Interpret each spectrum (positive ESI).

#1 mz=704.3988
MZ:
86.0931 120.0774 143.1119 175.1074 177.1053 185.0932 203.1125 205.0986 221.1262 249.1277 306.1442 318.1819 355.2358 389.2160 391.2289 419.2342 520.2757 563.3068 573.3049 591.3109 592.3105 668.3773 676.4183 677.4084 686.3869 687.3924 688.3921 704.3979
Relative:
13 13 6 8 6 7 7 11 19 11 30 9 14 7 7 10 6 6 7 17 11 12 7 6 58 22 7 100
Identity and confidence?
Ion C34H54N7O9+, likely [M+H]+ of C34H53N7O9; structure open. Likely class: Carboxylic acids and derivatives. Estimated probability 0.85. Elutes at 4.4 min.
Peak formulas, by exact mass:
- 704.3979 = C34H54N7O9+ precursor
- 686.3869 = C34H52N7O8+
- 668.3773 = C34H50N7O7+
- 205.0986 = C16H13+
- 203.1125 = C7H15N4O3+
- 175.1074 = C7H15N2O3+

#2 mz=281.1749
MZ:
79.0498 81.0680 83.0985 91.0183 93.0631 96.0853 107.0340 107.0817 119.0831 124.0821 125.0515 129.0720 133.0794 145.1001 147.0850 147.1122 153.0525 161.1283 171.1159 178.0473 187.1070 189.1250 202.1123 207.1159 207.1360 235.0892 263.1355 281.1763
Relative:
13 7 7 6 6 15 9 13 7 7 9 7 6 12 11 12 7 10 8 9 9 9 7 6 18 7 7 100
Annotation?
Best ion formula, uncertain: C16H25O4+. Elutes at 4.4 min.

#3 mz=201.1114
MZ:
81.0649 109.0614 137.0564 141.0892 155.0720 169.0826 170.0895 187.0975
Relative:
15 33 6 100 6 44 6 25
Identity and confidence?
Ion C10H17O4+, likely [M+H]+ of C10H16O4; structure open. A better scan would help confirm this. Estimated probability 0.81. Elutes at 4.6 min.
Peak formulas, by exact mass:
- 187.0975 = C9H15O4+
- 141.0892 = C8H13O2+
Candidates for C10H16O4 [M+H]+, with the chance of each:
- dimethyl cyclohexanedicarboxylate, COC(=O)C1CCC(C(=O)OC)CC1 (13%)
- dimethyl cyclohexane-1,1-dicarboxylate, COC(=O)C1(C(=O)OC)CCCCC1 (5%)
- none of these (82%)

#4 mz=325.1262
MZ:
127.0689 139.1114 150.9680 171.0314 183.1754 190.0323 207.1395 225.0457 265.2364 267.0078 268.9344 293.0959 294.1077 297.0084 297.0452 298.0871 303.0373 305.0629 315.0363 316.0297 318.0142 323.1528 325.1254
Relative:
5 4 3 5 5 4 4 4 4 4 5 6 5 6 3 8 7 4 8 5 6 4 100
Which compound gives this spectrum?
Ion formula C14H22NaO7+; adduct and structure open. Another ion of the same compound would help confirm this. Elutes at 4.8 min.

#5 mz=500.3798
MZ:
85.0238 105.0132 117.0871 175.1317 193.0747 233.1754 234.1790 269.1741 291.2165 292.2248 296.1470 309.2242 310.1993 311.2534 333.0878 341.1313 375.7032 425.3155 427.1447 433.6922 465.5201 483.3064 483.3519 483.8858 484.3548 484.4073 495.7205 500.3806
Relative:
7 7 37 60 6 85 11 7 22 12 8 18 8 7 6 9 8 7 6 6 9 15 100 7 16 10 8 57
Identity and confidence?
Likely PPG (8), CC(O)COC(C)COC(C)COC(C)COC(C)COC(C)COC(C)COC(C)CO or a close isomer (C24H50O9, [M+NH4]+). Estimated probability 0.85. Elutes at 4.8 min.
Peak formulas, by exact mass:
- 500.3806 = C24H54NO9+ precursor
- 483.3519 = C24H51O9+
- 309.2242 = C15H33O6+
- 269.1741 = C15H25O4+
- 233.1754 = C12H25O4+
- 175.1317 = C9H19O3+
Candidates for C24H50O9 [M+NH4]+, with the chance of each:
- PPG (8), CC(O)COC(C)COC(C)COC(C)COC(C)COC(C)COC(C)COC(C)CO (42%)
- CC(O)COC(C)COC(C)COC(C)COCC(C)OCC(C)OCC(C)OCC(C)O (8%)
- OCCCOCCCOCCCOCCCOCCCOCCCOCCCOCCCO (4%)
- none of these (46%)

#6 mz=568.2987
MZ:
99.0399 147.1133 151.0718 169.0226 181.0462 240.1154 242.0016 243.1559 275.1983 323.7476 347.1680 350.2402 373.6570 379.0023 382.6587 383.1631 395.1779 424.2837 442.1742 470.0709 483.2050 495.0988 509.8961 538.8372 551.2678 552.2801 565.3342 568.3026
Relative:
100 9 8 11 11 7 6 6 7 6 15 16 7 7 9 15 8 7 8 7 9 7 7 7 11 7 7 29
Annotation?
Mass differences fit NH3 to 551.2678. Fragments with one fitting formula: 169.0226 C6H5N2O4+. No confident formula. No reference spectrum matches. Elutes at 4.5 min.

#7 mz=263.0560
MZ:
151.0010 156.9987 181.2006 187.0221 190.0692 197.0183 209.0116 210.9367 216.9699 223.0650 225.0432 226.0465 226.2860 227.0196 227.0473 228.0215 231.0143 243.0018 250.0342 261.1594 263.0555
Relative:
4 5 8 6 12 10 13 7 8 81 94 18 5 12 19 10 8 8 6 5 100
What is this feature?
Likely siloxane background ion. Estimated probability 0.95. Elutes at 4.8 min.

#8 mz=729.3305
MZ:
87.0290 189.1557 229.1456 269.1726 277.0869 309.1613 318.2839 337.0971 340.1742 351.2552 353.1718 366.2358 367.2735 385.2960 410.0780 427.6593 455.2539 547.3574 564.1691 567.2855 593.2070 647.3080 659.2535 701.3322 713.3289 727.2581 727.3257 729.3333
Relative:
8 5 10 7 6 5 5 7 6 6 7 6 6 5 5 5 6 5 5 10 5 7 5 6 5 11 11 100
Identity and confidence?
Best ion formula, uncertain: C33H54NaO16+. Another ion of the same compound would help confirm this. Elutes at 4.6 min.

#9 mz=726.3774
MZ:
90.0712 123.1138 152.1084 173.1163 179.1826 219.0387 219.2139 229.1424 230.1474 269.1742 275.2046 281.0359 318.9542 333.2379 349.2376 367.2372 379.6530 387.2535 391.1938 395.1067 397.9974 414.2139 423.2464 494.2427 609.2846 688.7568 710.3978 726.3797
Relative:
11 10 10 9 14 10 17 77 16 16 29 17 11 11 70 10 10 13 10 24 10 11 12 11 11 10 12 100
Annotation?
Ion C34H53N7NaO9+, likely [M+Na]+ of C34H53N7O9; structure open. A better scan would help confirm this. Estimated probability 0.72. Elutes at 4.5 min.
Peak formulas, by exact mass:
- 726.3797 = C34H53N7NaO9+ precursor
- 275.2046 = C12H27N4O3+
- 173.1163 = C9H17O3+

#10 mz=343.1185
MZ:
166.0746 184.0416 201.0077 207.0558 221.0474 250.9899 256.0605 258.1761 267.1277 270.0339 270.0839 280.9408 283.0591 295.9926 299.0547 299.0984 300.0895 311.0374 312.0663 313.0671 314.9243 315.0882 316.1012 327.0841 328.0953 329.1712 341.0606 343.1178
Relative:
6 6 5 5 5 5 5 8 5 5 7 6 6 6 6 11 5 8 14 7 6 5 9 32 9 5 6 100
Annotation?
Best ion formula, uncertain: C19H19O6+. A better scan would help confirm this. Elutes at 4.7 min.

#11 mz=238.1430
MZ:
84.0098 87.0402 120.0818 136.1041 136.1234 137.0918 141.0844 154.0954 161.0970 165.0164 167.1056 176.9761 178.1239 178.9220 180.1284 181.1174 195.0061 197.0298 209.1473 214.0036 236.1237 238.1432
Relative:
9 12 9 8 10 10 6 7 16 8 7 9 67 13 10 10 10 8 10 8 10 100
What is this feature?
Ion formula C13H20NO3+; adduct and structure open. A better scan would help confirm this. Elutes at 4.7 min.

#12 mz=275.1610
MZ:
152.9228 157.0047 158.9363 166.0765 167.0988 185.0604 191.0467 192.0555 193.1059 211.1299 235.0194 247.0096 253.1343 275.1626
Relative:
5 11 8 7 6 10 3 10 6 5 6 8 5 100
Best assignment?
Ion formula C15H24NaO3+; adduct and structure open. Another ion of the same compound would help confirm this. Elutes at 4.6 min.

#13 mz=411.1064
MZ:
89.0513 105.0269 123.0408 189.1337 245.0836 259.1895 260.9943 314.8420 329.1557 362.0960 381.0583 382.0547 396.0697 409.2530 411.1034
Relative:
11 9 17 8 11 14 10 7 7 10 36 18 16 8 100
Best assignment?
Best ion formula, uncertain: C20H20NaO8+. A better scan would help confirm this. Elutes at 4.4 min.

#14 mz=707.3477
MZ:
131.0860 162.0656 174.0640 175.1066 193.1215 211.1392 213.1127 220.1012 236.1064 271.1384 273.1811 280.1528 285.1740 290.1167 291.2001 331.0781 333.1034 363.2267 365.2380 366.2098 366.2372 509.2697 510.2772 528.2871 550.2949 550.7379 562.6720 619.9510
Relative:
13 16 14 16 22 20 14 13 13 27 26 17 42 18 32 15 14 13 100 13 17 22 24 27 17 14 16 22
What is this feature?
Best ion formula, uncertain: C33H55O16+. A better scan would help confirm this. Some main peaks are unassigned, so the spectrum may be mixed. Elutes at 4.6 min.

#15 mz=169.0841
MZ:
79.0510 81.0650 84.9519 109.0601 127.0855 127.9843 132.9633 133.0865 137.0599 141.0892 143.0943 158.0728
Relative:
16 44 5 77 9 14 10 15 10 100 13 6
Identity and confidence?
Ion formula C9H13O3+; adduct and structure open. A better scan would help confirm this. Some main peaks are unassigned, so the spectrum may be mixed. Elutes at 4.5 min.

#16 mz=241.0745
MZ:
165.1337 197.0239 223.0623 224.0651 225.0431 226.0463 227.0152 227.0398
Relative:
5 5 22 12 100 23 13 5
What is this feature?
Likely siloxane background ion. Estimated probability 0.95. Elutes at 4.8 min.

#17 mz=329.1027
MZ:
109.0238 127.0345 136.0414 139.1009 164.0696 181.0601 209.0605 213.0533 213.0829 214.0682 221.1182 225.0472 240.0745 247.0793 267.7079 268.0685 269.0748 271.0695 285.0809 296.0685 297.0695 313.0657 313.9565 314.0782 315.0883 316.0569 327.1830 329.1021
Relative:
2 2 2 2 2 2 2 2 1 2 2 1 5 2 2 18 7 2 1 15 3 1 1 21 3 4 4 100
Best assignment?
Ion C18H17O6+, likely [M+H]+ of C18H16O6; structure open. Elutes at 4.4 min.

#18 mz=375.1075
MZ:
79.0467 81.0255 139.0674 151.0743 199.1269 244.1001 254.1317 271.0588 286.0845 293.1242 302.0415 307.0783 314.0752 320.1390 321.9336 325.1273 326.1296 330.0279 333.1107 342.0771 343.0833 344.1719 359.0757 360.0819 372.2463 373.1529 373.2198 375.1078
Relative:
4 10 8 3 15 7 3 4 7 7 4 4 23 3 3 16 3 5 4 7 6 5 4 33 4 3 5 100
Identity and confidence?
Ion C19H19O8+, likely [M+H]+ of C19H18O8; structure open. Elutes at 4.4 min.

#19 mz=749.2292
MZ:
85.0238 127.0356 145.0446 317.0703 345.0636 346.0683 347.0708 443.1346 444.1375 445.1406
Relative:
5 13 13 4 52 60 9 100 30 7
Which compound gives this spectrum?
Best ion formula, uncertain: C35H41O18+. Estimated probability 0.81. Elutes at 4.4 min.
Peak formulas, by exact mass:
- 345.0636 = C10H17O13+
- 317.0703 = C9H17O12+

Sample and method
Sample origin: Citrus sinensis
Mass spectrometer: maXis 4G
Material: leaf
Extract: ethanol (100%)
Study: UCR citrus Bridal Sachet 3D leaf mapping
